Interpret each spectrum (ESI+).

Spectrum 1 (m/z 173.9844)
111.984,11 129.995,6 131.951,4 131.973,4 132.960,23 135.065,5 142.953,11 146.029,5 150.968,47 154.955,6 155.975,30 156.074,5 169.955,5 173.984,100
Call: Reads as inorganic or metal-containing ion. Retention 1.3 min.

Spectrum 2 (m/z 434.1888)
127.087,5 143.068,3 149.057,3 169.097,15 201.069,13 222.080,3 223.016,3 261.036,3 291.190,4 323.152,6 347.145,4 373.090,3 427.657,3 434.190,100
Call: Small ions: 169.097 C8H13N2O2+, 127.087 C6H11N2O+. Retention 1.5 min.

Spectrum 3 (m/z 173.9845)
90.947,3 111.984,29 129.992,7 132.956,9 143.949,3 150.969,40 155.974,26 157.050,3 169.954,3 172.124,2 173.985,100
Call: Reads as inorganic or metal-containing ion. Retention 1.3 min.

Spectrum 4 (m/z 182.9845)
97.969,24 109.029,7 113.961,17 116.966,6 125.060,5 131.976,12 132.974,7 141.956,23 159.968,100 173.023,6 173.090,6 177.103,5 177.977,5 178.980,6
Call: Reads as inorganic or metal-containing ion. Retention 1.5 min.

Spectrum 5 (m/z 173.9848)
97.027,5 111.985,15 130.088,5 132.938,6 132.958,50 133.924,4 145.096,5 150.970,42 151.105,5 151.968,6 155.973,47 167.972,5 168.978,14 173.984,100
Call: Reads as inorganic or metal-containing ion. Retention 1.3 min.

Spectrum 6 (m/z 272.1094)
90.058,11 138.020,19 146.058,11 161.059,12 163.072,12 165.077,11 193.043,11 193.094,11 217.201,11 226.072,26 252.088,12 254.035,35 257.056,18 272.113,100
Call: Unassigned. Retention 1.5 min.

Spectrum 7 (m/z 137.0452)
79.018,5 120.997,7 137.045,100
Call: Tentative composition C5H5N4O+. A better scan would help confirm this. Retention 1.4 min.

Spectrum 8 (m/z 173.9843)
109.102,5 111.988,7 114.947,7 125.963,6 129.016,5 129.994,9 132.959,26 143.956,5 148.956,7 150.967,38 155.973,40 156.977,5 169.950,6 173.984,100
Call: Reads as inorganic or metal-containing ion. Retention 1.2 min.

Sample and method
Sample origin: Mus musculus
Mass spectrometer: Bruker impact HD (Q-TOF)
Run details: time: embryonic day 15.5
Project: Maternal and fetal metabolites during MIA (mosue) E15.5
